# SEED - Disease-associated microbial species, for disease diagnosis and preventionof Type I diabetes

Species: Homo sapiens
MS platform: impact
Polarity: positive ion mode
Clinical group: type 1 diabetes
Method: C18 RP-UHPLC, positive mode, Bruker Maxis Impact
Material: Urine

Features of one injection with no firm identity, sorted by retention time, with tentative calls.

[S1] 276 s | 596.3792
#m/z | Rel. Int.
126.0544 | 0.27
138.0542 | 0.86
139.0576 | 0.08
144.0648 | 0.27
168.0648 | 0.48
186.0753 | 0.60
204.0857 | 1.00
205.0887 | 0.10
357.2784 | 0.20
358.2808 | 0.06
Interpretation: [M+H]+ of C32H53NO9; a weak lead is CC(=O)NC1C(OC2CC3C4CCC(C(C)CCC(=O)O)C4(C)CCC3C3(C)CCC(O)CC23)OC(CO)C(O)C1O or something close to it. Class: Steroids and steroid derivatives.
Structure candidates for C32H53NO9 [M+H]+, most likely first: CC(=O)NC1C(OC2CC3C4CCC(C(C)CCC(=O)O)C4(C)CCC3C3(C)CCC(O)CC23)OC(CO)C(O)C1O 0.11; CC(=O)NC1C(OC2CCC3(C)C(C2)CC(O)C2C3CCC3(C)C(C(C)CCC(=O)O)CCC23)OC(CO)C(O)C1O 0.08; CC(=O)NC1C(OC2CC3CC(O)CCC3(C)C3CCC4(C)C(C(C)CCC(=O)O)CCC4C23)OC(CO)C(O)C1O 0.05; CC(=O)NC1C(OC2CCC3(C)C(CCC4C3CC(O)C3(C)C(C(C)CCC(=O)O)CCC43)C2)OC(CO)C(O)C1O 0.05; CC(=O)NC1C(OC2CCC3(C)C(C2)C(O)CC2C4CCC(C(C)CCC(=O)O)C4(C)CCC23)OC(CO)C(O)C1O 0.04; other 0.67
Annotated peaks: 126.0544 C6H8NO2+; 138.0542 C7H8NO2+; 144.0648 C6H10NO3+; 168.0648 C8H10NO3+; 186.0753 C8H12NO4+; 204.0857 C8H14NO5+; 357.2784 C24H37O2+

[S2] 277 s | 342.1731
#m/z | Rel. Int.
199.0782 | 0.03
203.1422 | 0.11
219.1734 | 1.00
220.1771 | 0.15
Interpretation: Candidate ion formulas, none certain: C17H28NO4S+, score 0.52. If right, neutral C17H27NO4S, [M+H]+. Under C17H28NO4S+: main product ions: 219.1734 C15H23O+, 203.1422 C14H19O+.

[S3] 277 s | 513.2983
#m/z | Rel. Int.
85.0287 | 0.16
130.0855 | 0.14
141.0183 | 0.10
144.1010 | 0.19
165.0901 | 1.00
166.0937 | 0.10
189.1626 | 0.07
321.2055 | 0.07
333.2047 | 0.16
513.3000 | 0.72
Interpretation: Candidate ion formulas, none certain: C26H45N2O6S+, score 0.24. Fragments with one fitting formula: 141.0183 C6H5O4+, 85.0287 C4H5O2+.

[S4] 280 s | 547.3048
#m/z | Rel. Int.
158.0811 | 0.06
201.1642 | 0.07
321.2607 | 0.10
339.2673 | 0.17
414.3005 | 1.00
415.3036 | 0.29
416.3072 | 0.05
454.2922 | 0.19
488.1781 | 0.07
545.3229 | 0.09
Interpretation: [M+NH4]+ of C26H43NO8S; a weak lead is CC(CCC(=O)NCC(=O)O)C1CCC2C3C(O)CC4CC(OS(=O)(=O)O)CCC4(C)C3CCC12C or something close to it. Class: Steroids and steroid derivatives.
Structure candidates for C26H43NO8S [M+NH4]+, most likely first: CC(CCC(=O)NCC(=O)O)C1CCC2C3C(O)CC4CC(OS(=O)(=O)O)CCC4(C)C3CCC12C 0.14; glycochenodeoxycholic acid 7-sulfate, CC(CCC(=O)NCC(=O)O)C1CCC2C3C(OS(=O)(=O)O)CC4CC(O)CCC4(C)C3CCC12C 0.06; other 0.80
Annotated peaks: 158.0811 C7H12NO3+; 201.1642 C15H21+; 339.2673 C24H35O+; 414.3005 C23H44NO3S+ (C3H3NO5 lost)

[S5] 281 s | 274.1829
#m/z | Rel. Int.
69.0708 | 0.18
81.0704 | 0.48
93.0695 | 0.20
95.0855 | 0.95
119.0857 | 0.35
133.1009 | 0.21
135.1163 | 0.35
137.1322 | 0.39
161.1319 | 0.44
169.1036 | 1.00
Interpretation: Best ion formula, uncertain: C14H28NO2S+.
Annotated peaks: 81.0704 C6H9+ (C8H19NO2S lost); 93.0695 C7H9+ (C7H19NO2S lost); 95.0855 C7H11+ (C7H17NO2S lost); 119.0857 C9H11+ (C5H17NO2S lost); 133.1009 C10H13+ (C4H15NO2S lost); 135.1163 C10H15+ (C4H13NO2S lost); 137.1322 C10H17+ (C4H11NO2S lost); 161.1319 C12H17+ (C2H11NO2S lost); 169.1036 C10H17S+ (C4H11NO2 lost)

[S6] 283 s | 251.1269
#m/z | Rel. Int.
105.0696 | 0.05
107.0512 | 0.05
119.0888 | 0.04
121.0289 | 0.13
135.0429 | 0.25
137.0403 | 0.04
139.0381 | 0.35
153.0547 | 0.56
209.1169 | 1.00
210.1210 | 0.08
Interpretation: C14H19O4+; most likely C14H18O4 as [M+H]+. No structure assigned.
Annotated peaks: 105.0696 C8H9+ (C6H10O4 lost); 121.0289 C7H5O2+ (C7H14O2 lost); 135.0429 C8H7O2+ (C6H12O2 lost); 139.0381 C7H7O3+ (C7H12O lost); 153.0547 C8H9O3+ (C6H10O lost); 209.1169 C12H17O3+ (C2H2O lost)

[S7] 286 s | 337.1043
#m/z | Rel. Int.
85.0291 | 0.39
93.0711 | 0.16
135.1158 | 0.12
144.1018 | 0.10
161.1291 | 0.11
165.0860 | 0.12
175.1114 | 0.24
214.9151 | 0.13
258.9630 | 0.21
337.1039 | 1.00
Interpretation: Composition C18H18NaO5+; not identified further. Another ion of the same compound would help confirm this.

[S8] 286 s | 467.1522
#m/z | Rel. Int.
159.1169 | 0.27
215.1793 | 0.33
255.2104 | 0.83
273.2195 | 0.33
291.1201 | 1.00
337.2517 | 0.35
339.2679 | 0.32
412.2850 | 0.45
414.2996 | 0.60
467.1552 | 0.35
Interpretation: C20H28NaO11+; most likely C20H28O11 as [M+Na]+. No structure assigned. This scan alone may not settle the call.
Annotated peaks: 159.1169 C12H15+; 215.1793 C16H23+; 291.1201 C14H20NaO5+ (C6H8O6 lost); 467.1552 C20H28NaO11+ (precursor)

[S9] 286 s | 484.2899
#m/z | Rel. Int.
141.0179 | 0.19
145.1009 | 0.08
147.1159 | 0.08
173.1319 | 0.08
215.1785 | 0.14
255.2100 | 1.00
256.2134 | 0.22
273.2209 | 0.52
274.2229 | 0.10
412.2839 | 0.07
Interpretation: Likely Androsterone glucuronide, CC12CCC3C(CCC4CC(OC5OC(C(=O)O)C(O)C(O)C5O)CCC43C)C1CCC2=O or a close isomer (C25H38O8, [M+NH4]+). Class: Steroids and steroid derivatives.
Structure candidates for C25H38O8 [M+NH4]+, most likely first: Androsterone glucuronide, CC12CCC3C(CCC4CC(OC5OC(C(=O)O)C(O)C(O)C5O)CCC43C)C1CCC2=O 0.74; 5alpha-dihydrotestosterone 17-O-(beta-glucuronate), CC12CCC(=O)CC1CCC1C2CCC2(C)C(OC3OC(C(=O)O)C(O)C(O)C3O)CCC12 0.05; other 0.21
Annotated peaks: 141.0179 C6H5O4+; 145.1009 C11H13+; 147.1159 C11H15+; 173.1319 C13H17+; 215.1785 C16H23+; 255.2100 C19H27+; 273.2209 C19H29O+

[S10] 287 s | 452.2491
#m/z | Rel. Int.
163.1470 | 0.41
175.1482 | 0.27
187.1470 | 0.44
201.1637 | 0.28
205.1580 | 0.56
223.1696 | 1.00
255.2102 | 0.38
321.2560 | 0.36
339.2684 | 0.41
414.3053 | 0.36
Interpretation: Best ion formula, uncertain: C20H38NO10+. This scan alone may not settle the call.
Annotated peaks: 163.1470 C12H19+; 175.1482 C13H19+; 187.1470 C14H19+; 201.1637 C15H21+; 205.1580 C14H21O+; 223.1696 C14H23O2+; 255.2102 C19H27+ (CH11NO10 lost)

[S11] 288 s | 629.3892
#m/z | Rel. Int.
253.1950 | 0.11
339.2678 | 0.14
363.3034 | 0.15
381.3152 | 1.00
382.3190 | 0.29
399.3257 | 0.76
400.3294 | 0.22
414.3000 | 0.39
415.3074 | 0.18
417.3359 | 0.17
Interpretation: Best ion formula, uncertain: C33H57O11+.

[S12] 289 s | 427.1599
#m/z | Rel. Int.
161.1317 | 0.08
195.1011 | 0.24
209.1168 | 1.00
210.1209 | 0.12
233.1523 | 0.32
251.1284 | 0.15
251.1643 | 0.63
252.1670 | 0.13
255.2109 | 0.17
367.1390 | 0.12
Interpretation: Composition C20H27O10+; not identified further. This scan alone may not settle the call.
Annotated peaks: 161.1317 C12H17+; 195.1011 C11H15O3+; 209.1168 C12H17O3+; 233.1523 C15H21O2+ (C5H6O8 lost); 251.1284 C14H19O4+ (C6H8O6 lost); 251.1643 C15H23O3+ (C5H4O7 lost); 367.1390 C18H23O8+ (C2H4O2 lost)

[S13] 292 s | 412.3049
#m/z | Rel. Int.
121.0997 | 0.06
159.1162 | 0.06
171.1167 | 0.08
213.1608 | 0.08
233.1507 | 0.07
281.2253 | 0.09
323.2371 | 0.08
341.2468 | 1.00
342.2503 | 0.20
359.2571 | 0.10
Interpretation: [M+NH4]+ of C23H38O5; best candidate, uncertain: Norcholic acid, CC(CC(=O)O)C1CCC2C3C(O)CC4CC(O)CCC4(C)C3CC(O)C12C. Class: Steroids and steroid derivatives.
Structure candidates for C23H38O5 [M+NH4]+, most likely first: Norcholic acid, CC(CC(=O)O)C1CCC2C3C(O)CC4CC(O)CCC4(C)C3CC(O)C12C 0.52; CC(CCC(=O)O)C1CCC2C1C(O)CC1C2C(O)CC2CC(O)CCC21C 0.08; CC(CCC(=O)O)C1CCC2C3C(O)CC4CC(O)CCC4C3CC(O)C12C 0.05; Noravicholic acid, CC(CC(=O)O)C1C(O)CC2C3C(O)CC4CC(O)CCC4(C)C3CCC21C 0.04; CC(CCC(=O)O)C1C(O)CC2C1CCC1C2C(O)CC2CC(O)CCC21C 0.04; other 0.27
Annotated peaks: 159.1162 C12H15+; 171.1167 C13H15+; 281.2253 C21H29+ (C2H13NO5 lost); 323.2371 C23H31O+ (H11NO4 lost); 341.2468 C23H33O2+ (H9NO3 lost); 359.2571 C23H35O3+ (2 H2O + NH3 lost)

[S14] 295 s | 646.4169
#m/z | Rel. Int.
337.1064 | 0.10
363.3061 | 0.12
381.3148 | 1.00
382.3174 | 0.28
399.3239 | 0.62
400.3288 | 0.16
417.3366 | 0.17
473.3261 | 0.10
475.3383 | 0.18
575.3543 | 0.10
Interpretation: C33H60NO11+; most likely C33H56O11 as [M+NH4]+. No structure assigned.

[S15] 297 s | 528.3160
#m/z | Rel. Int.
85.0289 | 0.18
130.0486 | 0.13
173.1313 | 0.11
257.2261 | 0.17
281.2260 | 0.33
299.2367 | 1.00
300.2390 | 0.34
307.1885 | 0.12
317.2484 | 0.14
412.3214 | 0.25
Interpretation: C27H46NO9+; most likely C27H42O9 as [M+NH4]+. No structure assigned. Class: Steroids and steroid derivatives. This scan alone may not settle the call.
Annotated peaks: 85.0289 C4H5O2+; 173.1313 C13H17+; 257.2261 C19H29+; 281.2260 C21H29+; 299.2367 C21H31O+; 307.1885 C18H27O4+; 317.2484 C21H33O2+

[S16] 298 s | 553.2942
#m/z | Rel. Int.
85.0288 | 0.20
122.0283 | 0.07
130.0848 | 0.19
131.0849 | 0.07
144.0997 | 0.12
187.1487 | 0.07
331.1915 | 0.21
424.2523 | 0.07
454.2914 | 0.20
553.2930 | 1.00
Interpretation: Precursor loses C5H7NO3 to 424.2523. Fragments with one fitting formula: 131.0849 C10H11+, 85.0288 C4H5O2+.

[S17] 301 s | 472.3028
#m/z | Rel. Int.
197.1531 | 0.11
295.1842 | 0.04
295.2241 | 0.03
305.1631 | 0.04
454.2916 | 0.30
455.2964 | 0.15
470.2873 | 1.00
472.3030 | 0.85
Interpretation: Composition C26H43NNaO5+; not identified further.

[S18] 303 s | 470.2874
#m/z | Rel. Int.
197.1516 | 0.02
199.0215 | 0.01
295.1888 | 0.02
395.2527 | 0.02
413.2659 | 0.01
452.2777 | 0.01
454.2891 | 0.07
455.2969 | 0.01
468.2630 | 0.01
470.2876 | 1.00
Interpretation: Composition C26H41NNaO5+; not identified further. Another ion of the same compound would help confirm this.

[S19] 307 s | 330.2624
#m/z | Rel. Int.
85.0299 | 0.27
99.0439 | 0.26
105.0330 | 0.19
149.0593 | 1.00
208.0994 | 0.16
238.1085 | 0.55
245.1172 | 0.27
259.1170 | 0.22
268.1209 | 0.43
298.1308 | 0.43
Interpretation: Composition C18H36NO4+; not identified further. This scan alone may not settle the call. Some main peaks are unassigned, so the spectrum may be mixed.

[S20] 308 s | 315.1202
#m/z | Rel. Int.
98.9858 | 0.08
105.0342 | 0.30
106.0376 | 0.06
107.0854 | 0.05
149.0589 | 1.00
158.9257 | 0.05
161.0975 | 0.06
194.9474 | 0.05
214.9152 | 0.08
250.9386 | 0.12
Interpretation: [M+H]+ of C18H18O5, probably Diethylene glycol dibenzoate, O=C(OCCOCCOC(=O)c1ccccc1)c1ccccc1. This scan alone may not settle the call.
Structure candidates for C18H18O5 [M+H]+, most likely first: Diethylene glycol dibenzoate, O=C(OCCOCCOC(=O)c1ccccc1)c1ccccc1 0.81; other 0.19
Annotated peaks: 107.0854 C8H11+; 149.0589 C9H9O2+ (piece *CCOC(=O)c1ccccc1)

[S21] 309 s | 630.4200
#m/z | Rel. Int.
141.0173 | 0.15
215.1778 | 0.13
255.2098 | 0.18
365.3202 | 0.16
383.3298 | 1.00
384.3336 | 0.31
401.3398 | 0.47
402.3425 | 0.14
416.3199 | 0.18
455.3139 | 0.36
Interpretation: Best ion formula, uncertain: C33H60NO10+. This scan alone may not settle the call.

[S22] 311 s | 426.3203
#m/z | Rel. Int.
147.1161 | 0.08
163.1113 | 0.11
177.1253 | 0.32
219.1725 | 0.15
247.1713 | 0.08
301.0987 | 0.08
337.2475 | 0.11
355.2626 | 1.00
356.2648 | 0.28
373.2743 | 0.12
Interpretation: [M+NH4]+ of C24H40O5; a weak lead is cholic acid, CC(CCC(=O)O)C1CCC2C3C(O)CC4CC(O)CCC4(C)C3CC(O)C12C or something close to it. Class: Steroids and steroid derivatives.
Structure candidates for C24H40O5 [M+NH4]+, most likely first: Muricholic acid, CC(CCC(=O)O)C1CCC2C3C(O)C(O)C4CC(O)CCC4(C)C3CCC12C 0.26; cholic acid, CC(CCC(=O)O)C1CCC2C3C(O)CC4CC(O)CCC4(C)C3CC(O)C12C 0.09; CC(CCC(=O)O)C1CC(O)C2C3CCC4CC(O)CCC4(C)C3C(O)CC12C 0.07; 1beta,3alpha,7alpha-Trihydroxy-5beta-cholan-24-oic Acid, CC(CCC(=O)O)C1CCC2C3C(O)CC4CC(O)CC(O)C4(C)C3CCC12C 0.05; avicholic acid, CC(CCC(=O)O)C1C(O)CC2C3C(O)CC4CC(O)CCC4(C)C3CCC21C 0.04; other 0.49
Annotated peaks: 147.1161 C11H15+; 163.1113 C11H15O+; 219.1725 C15H23O+; 355.2626 C24H35O2+ (H9NO3 lost); 373.2743 C24H37O3+ (2 H2O + NH3 lost)

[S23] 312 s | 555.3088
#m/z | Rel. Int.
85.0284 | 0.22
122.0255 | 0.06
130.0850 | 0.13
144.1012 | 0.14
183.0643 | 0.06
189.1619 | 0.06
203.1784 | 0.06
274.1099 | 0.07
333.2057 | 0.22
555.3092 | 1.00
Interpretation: Candidate ion formulas, none certain: C28H47N2O7S+, score 0.09. Fragments with one fitting formula: 85.0284 C4H5O2+.

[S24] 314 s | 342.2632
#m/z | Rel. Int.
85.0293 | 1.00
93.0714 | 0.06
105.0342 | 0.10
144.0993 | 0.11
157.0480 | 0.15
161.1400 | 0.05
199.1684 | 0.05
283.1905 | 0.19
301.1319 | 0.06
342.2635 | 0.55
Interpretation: Composition C19H36NO4+; not identified further. This scan alone may not settle the call.

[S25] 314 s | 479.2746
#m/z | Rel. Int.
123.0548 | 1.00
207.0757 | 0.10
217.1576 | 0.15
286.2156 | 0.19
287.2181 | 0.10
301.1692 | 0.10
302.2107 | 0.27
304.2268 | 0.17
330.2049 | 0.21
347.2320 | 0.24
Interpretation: Best ion formula, uncertain: C25H39N2O7+.
Annotated peaks: 123.0548 C6H7N2O+; 207.0757 C10H11N2O3+; 217.1576 C15H21O+; 286.2156 C19H28NO+ (C6H11NO6 lost); 302.2107 C19H28NO2+ (C6H11NO5 lost); 304.2268 C19H30NO2+ (C6H9NO5 lost); 330.2049 C20H28NO3+ (C5H11NO4 lost); 347.2320 C20H31N2O3+ (C5H8O4 lost)

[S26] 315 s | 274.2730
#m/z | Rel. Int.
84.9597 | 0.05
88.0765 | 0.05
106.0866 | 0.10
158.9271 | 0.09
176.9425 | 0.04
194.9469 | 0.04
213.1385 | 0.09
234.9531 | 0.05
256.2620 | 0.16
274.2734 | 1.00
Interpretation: Composition C16H36NO2+; not identified further.

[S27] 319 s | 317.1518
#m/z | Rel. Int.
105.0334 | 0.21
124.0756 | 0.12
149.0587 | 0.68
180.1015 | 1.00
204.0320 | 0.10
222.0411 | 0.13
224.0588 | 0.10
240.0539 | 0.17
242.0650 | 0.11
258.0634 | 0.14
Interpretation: Candidate ion formulas, none certain: C14H25N2O4S+, score 0.09. Fragments with one fitting formula: 124.0756 C7H10NO+.

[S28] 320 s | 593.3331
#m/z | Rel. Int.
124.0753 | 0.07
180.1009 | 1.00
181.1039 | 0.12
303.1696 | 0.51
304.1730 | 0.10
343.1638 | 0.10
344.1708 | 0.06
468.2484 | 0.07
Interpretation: [M+H]+ of C33H44N4O6; best candidate, uncertain: Urobilinogen, CCC1=C(C)C(Cc2[nH]c(Cc3[nH]c(CC4NC(=O)C(C)=C4CC)c(C)c3CCC(=O)O)c(CCC(=O)O)c2C)NC1=O. Class: Tetrapyrroles and derivatives.
Structure candidates for C33H44N4O6 [M+H]+, most likely first: Urobilinogen, CCC1=C(C)C(Cc2[nH]c(Cc3[nH]c(CC4NC(=O)C(C)=C4CC)c(C)c3CCC(=O)O)c(CCC(=O)O)c2C)NC1=O 0.65; CCC1=C(C)C(Cc2[nH]c(Cc3[nH]c(CC4NC(=O)C(CC)=C4C)c(C)c3CCC(=O)O)c(CCC(=O)O)c2C)NC1=O 0.06; other 0.29
Annotated peaks: 124.0753 C7H10NO+; 180.1009 C10H14NO2+; 303.1696 C17H23N2O3+; 343.1638 C19H23N2O4+; 468.2484 C26H34N3O5+ (C7H11NO lost)

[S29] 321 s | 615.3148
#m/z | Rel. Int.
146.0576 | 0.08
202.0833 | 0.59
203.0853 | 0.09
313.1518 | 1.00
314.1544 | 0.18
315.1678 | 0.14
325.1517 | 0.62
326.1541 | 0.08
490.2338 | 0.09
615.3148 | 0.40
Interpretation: [M+Na]+ of C33H44N4O6, probably Urobilinogen, CCC1=C(C)C(Cc2[nH]c(Cc3[nH]c(CC4NC(=O)C(C)=C4CC)c(C)c3CCC(=O)O)c(CCC(=O)O)c2C)NC1=O. Class: Tetrapyrroles and derivatives.
Structure candidates for C33H44N4O6 [M+Na]+, most likely first: Urobilinogen, CCC1=C(C)C(Cc2[nH]c(Cc3[nH]c(CC4NC(=O)C(C)=C4CC)c(C)c3CCC(=O)O)c(CCC(=O)O)c2C)NC1=O 0.71; CCC1=C(C)C(Cc2[nH]c(Cc3[nH]c(CC4NC(=O)C(CC)=C4C)c(C)c3CCC(=O)O)c(CCC(=O)O)c2C)NC1=O 0.08; other 0.21
Annotated peaks: 146.0576 C7H9NNaO+; 202.0833 C10H13NNaO2+

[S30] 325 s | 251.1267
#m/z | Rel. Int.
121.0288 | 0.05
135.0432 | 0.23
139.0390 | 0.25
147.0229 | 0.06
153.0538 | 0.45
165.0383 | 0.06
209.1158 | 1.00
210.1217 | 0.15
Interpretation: C14H19O4+; most likely C14H18O4 as [M+H]+. No structure assigned.
Annotated peaks: 121.0288 C7H5O2+ (C7H14O2 lost); 135.0432 C8H7O2+ (C6H12O2 lost); 139.0390 C7H7O3+ (C7H12O lost); 153.0538 C8H9O3+ (C6H10O lost); 209.1158 C12H17O3+ (C2H2O lost)

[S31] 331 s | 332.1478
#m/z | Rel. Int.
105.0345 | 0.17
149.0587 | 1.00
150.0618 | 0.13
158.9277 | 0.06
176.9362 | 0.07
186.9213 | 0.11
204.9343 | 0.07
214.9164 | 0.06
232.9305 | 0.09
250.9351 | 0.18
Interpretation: [M+NH4]+ of C18H18O5, probably Diethylene glycol dibenzoate, O=C(OCCOCCOC(=O)c1ccccc1)c1ccccc1. Class: Benzene and substituted derivatives.
Structure candidates for C18H18O5 [M+NH4]+, most likely first: Diethylene glycol dibenzoate, O=C(OCCOCCOC(=O)c1ccccc1)c1ccccc1 0.87; 1-(1-benzoyloxyethoxy)ethyl benzoate, CC(OC(=O)c1ccccc1)OC(C)OC(=O)c1ccccc1 0.04; other 0.09
Annotated peaks: 149.0587 C9H9O2+ (piece *CCOC(=O)c1ccccc1)

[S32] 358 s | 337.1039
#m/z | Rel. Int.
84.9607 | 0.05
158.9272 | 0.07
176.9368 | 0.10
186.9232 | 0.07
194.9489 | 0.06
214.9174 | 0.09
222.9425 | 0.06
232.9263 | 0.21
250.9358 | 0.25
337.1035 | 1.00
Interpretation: Composition C18H18NaO5+; not identified further. This scan alone may not settle the call.

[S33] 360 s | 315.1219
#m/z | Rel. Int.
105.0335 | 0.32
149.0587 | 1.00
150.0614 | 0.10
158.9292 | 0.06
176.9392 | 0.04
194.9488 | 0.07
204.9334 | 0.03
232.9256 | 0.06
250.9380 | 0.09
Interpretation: [M+H]+ of C18H18O5, probably Diethylene glycol dibenzoate, O=C(OCCOCCOC(=O)c1ccccc1)c1ccccc1. This scan alone may not settle the call.
Structure candidates for C18H18O5 [M+H]+, most likely first: Diethylene glycol dibenzoate, O=C(OCCOCCOC(=O)c1ccccc1)c1ccccc1 0.83; other 0.17
Annotated peaks: 105.0335 C7H5O+ benzoyl; 149.0587 C9H9O2+ (piece *CCOC(=O)c1ccccc1)

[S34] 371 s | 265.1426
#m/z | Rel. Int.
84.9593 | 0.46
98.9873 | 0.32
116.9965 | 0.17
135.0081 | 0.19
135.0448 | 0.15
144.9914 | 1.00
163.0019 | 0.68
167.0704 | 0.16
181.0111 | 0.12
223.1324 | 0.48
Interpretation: Best ion formula, uncertain: C15H21O4+. Some main peaks are unassigned, so the spectrum may be mixed.
